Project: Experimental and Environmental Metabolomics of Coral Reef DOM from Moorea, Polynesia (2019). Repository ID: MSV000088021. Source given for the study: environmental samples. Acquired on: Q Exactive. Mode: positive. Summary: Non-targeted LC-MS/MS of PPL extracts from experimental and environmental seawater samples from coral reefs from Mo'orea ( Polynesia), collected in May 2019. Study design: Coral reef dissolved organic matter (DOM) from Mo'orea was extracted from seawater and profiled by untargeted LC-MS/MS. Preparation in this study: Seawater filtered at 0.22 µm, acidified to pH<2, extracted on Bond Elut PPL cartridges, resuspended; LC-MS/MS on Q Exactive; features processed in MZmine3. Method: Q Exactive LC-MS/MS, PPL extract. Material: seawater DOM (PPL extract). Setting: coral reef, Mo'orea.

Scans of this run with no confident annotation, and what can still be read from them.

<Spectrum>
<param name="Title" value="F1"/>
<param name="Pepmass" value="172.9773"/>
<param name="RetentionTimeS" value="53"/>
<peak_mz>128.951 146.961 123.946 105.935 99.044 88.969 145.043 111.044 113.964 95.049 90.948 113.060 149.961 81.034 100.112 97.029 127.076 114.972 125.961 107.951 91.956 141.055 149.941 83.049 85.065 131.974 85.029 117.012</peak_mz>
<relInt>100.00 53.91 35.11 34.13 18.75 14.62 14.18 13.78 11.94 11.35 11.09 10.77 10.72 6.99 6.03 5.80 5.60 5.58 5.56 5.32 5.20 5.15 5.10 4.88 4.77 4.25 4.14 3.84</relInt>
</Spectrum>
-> Reads as iron adduct ion (FeC4H7NO3+).

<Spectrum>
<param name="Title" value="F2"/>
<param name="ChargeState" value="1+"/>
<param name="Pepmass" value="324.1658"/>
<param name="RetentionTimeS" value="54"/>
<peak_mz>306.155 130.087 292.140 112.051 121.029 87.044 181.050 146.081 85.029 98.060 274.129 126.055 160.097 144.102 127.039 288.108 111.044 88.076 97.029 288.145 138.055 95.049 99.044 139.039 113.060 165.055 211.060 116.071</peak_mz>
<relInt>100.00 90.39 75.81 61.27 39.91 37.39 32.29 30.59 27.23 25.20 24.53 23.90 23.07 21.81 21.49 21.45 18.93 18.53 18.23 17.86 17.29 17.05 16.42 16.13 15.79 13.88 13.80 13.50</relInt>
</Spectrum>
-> Precursor loses H2O to 306.155, CH4O to 292.140, 2 H2O to 288.145, C6H12O6 to 144.102. Ion formula C13H26NO8+; adduct and structure open. A better scan would help confirm this.

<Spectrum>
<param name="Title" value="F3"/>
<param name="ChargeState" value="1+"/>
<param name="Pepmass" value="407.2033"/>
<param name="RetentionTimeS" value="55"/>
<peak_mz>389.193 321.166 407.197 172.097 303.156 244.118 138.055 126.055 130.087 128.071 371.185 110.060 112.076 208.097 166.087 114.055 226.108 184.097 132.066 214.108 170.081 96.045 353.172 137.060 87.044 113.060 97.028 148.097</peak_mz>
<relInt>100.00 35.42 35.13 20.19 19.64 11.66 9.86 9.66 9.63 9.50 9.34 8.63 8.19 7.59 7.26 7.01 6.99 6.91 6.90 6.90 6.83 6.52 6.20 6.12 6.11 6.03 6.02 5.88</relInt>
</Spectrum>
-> Precursor loses H2O to 389.193. Small ions: 172.097 C8H14NO3+, 166.087 C9H12NO2+, 138.055 C7H8NO2+, 130.087 C6H12NO2+, 128.071 C6H10NO2+, 126.055 C6H8NO2+, 112.076 C6H10NO+, 110.060 C6H8NO+. Candidate ion formulas, none certain: C17H31N2O9+, score 0.67; C18H35N2O4S2+, score 0.12. The first would be C17H30N2O9 as [M+H]+.

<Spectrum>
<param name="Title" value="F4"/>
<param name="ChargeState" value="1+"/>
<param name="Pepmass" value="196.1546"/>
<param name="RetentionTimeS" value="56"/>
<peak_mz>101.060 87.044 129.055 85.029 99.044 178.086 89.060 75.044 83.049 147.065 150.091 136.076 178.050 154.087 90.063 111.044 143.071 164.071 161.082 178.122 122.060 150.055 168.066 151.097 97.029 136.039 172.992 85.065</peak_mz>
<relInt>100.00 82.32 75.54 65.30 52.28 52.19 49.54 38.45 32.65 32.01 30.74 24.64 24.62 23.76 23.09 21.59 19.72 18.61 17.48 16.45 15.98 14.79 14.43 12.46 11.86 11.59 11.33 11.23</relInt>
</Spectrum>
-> Fragment formulas: 101.060 C5H9O2+, 99.044 C5H7O2+, 89.060 C4H9O2+, 87.044 C4H7O2+, 85.029 C4H5O2+, 75.044 C3H7O2+. Tentative composition C8H22NO4+.

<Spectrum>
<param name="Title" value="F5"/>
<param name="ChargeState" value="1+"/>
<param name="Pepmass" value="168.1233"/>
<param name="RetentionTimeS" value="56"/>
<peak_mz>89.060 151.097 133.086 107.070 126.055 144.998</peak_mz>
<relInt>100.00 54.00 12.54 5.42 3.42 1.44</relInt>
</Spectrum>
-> Precursor loses NH3 to 151.097, H2O + NH3 to 133.086. Fragment formulas: 151.097 C6H15O4+, 133.086 C6H13O3+, 107.070 C4H11O3+, 89.060 C4H9O2+. Likely Triethylene glycol, OCCOCCOCCO (C6H14O4, [M+NH4]+). Likely class: Organooxygen compounds.
Structure candidates for C6H14O4 [M+NH4]+, most likely first: 81% Triethylene glycol, OCCOCCOCCO; 19% none of these

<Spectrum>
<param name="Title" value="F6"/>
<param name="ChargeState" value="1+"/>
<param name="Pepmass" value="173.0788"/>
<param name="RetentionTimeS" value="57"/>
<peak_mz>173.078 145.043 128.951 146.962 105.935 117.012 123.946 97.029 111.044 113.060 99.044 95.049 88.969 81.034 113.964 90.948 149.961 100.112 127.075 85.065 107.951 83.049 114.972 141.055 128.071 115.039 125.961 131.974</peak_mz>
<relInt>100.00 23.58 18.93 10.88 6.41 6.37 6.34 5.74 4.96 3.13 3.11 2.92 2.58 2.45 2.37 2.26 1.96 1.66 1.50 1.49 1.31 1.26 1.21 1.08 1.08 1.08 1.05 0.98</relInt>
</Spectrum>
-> Tentative composition C6H14NaO4+. A better scan would help confirm this.

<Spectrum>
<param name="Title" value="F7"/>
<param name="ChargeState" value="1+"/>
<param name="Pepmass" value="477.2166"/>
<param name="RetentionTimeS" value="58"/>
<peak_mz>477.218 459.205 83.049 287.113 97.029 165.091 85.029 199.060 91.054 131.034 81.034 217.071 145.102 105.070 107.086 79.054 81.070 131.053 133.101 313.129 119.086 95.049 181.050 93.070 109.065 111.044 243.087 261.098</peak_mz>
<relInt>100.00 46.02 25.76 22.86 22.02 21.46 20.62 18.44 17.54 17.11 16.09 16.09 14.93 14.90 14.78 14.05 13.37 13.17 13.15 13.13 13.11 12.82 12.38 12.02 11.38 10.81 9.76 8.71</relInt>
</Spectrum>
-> Precursor loses H2O to 459.205. Candidate ion formulas, none certain: C22H39O7P2+, score 0.70. The first would be C22H38O7P2 as [M+H]+. Under C22H39O7P2+: main product ions: 459.205 C22H37O6P2+, 83.049 C5H7O+.

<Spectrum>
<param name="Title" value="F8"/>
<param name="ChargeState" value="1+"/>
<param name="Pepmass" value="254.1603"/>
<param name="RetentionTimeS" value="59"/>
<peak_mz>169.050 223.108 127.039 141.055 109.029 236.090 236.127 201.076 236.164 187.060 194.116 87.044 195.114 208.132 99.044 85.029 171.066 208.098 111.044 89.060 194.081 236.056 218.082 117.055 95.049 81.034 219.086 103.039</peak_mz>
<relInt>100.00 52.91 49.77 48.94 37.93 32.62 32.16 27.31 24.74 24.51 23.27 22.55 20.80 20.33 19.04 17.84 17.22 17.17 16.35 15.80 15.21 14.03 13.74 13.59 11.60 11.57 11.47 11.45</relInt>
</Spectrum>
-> Ion formula C10H24NO6+; adduct and structure open. A better scan would help confirm this.

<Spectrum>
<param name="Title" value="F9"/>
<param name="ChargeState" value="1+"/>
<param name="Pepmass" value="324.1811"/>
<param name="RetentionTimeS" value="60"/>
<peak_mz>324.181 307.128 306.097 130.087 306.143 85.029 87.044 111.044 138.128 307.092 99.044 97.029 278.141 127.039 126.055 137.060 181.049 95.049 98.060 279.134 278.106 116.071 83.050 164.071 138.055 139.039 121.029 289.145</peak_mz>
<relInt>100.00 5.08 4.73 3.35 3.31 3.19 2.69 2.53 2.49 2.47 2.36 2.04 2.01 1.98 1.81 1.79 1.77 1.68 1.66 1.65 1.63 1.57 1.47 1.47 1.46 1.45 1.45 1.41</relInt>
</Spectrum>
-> Precursor loses H2O + NH3 to 289.145. Tentative composition C17H26NO5+. A better scan would help confirm this.

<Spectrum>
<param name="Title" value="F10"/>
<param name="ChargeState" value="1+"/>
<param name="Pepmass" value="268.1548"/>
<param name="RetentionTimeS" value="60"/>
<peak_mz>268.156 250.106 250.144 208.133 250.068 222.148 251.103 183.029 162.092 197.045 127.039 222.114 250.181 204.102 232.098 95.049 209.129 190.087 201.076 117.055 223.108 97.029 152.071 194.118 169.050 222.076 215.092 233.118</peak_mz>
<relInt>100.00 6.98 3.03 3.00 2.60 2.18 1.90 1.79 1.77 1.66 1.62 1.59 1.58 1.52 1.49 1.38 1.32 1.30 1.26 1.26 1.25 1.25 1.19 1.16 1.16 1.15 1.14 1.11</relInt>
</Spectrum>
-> Precursor loses H2O to 250.144, CH2O2 to 222.148, C2H6O to 222.114, C2H4O2 to 208.133. Tentative composition C14H22NO4+. A better scan would help confirm this.

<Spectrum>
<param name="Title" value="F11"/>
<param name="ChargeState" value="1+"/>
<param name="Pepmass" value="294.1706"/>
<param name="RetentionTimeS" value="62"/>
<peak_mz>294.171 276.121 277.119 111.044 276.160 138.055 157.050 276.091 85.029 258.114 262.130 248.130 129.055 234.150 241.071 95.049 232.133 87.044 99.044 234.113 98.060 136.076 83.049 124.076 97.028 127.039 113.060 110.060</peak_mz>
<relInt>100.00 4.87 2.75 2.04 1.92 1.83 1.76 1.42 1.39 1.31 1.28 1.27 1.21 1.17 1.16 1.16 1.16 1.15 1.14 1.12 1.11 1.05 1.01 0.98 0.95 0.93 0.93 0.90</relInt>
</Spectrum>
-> Precursor loses H2O to 276.160, C2H6O to 248.130, C2H4O2 to 234.150. Main product ions: 276.160 C16H22NO3+, 138.055 C7H8NO2+, 111.044 C6H7O2+. Tentative composition C16H24NO4+.

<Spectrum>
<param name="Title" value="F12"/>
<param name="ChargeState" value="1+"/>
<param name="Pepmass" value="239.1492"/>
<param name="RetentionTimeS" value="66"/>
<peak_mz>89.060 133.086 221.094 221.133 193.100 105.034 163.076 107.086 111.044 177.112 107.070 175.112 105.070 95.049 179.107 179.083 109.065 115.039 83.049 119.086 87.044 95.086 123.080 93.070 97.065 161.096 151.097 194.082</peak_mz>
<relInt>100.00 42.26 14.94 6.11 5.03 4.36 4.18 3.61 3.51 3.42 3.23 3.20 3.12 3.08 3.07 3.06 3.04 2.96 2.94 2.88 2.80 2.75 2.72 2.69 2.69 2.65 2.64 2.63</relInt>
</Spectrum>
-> Candidate ion formulas, none certain: C10H23O6+, score 0.60. The first would be C10H22O6 as [M+H]+. Under C10H23O6+: fragment formulas: 133.086 C6H13O3+, 89.060 C4H9O2+. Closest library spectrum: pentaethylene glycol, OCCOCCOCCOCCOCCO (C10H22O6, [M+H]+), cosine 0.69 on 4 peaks; too weak to name it.

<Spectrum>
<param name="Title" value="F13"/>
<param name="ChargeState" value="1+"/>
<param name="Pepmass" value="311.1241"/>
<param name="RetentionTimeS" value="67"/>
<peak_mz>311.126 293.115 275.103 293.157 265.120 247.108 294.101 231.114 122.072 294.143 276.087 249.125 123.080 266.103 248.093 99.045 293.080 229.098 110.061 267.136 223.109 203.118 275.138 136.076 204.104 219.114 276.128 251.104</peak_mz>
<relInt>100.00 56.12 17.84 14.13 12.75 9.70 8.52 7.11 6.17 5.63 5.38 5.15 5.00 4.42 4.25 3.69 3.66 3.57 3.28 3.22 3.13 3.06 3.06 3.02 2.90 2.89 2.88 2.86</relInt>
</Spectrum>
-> Precursor loses 2 H2O to 275.103, CH2O2 to 265.120, CH2O2 + H2O to 247.108. Small ions: 136.076 C8H10NO+, 122.072 C6H8N3+, 110.061 C6H8NO+, 99.045 C5H7O2+.

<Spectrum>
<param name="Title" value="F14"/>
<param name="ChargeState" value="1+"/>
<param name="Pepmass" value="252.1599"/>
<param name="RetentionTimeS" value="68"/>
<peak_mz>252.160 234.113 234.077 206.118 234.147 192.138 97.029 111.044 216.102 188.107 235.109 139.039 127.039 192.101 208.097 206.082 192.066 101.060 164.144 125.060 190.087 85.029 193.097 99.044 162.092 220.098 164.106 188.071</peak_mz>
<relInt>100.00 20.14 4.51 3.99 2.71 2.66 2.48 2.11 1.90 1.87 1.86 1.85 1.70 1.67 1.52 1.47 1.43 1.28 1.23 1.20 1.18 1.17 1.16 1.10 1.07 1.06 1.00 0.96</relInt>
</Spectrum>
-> Precursor loses C2H6O to 206.118, C2H4O2 to 192.138. Tentative composition C14H22NO3+.

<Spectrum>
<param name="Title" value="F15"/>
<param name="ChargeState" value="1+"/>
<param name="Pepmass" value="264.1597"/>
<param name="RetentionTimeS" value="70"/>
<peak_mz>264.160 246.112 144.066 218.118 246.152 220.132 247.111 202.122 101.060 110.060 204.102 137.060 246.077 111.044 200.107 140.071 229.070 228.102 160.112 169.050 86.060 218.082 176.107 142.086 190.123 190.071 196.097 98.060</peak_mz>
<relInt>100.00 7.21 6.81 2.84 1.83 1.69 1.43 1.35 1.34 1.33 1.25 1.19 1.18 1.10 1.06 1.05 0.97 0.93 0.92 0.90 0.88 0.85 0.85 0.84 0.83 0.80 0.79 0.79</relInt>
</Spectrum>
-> Precursor loses C2H6O to 218.118, C5H8 to 196.097. Assigned ions: 218.118 C13H16NO2+, 204.102 C12H14NO2+, 202.122 C13H16NO+, 144.066 C6H10NO3+, 110.060 C6H8NO+, 101.060 C5H9O2+. Tentative composition C15H22NO3+.
